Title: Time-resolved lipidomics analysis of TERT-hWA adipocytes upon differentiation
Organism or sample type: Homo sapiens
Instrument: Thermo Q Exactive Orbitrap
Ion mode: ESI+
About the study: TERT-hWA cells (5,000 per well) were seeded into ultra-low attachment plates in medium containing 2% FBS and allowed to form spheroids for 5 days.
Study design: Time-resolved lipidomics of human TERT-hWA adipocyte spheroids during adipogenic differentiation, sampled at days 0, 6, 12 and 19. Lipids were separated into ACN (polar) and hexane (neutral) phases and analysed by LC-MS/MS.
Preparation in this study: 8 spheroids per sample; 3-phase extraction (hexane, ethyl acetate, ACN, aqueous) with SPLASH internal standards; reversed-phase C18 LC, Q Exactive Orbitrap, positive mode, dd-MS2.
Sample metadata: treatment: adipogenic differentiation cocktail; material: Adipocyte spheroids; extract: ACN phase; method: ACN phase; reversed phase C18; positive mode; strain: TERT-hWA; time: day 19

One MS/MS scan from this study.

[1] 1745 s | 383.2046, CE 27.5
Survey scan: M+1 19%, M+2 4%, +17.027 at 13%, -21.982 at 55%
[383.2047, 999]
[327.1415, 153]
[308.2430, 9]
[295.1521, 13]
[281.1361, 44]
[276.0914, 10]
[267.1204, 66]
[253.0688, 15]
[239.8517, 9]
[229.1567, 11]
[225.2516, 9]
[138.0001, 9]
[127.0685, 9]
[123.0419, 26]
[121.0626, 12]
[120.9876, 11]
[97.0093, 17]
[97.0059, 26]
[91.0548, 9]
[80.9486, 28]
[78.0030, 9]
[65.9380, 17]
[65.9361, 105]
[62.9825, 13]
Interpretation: Tentatively Tributyl citrate, CCCCOC(=O)CC(O)(CC(=O)OCCCC)C(=O)OCCCC (C18H32O7, [M+Na]+).
Annotated peaks: 91.0548 C7H7+; 121.0626 C6H10NaO+; 123.0419 C5H8NaO2+; 229.1567 C14H22NaO+; 253.0688 C10H14NaO6+; 267.1204 C12H20NaO5+; 281.1361 C13H22NaO5+; 295.1521 C14H24NaO5+ loss of C4H8O2; 327.1415 C14H24NaO7+ loss of C4H8; 383.2047 C18H32NaO7+ precursor
Possible structures for C18H32O7 [M+Na]+ (probability): Tributyl citrate, CCCCOC(=O)CC(O)(CC(=O)OCCCC)C(=O)OCCCC (70%); tris(2-methylpropyl) 2-hydroxypropane-1,2,3-tricarboxylate, CC(C)COC(=O)CC(O)(CC(=O)OCC(C)C)C(=O)OCC(C)C (12%); dibutyl 2-(1-butylperoxyethenyl)-2-hydroxybutanedioate, C=C(OOCCCC)C(O)(CC(=O)OCCCC)C(=O)OCCCC (5%); something else (13%)
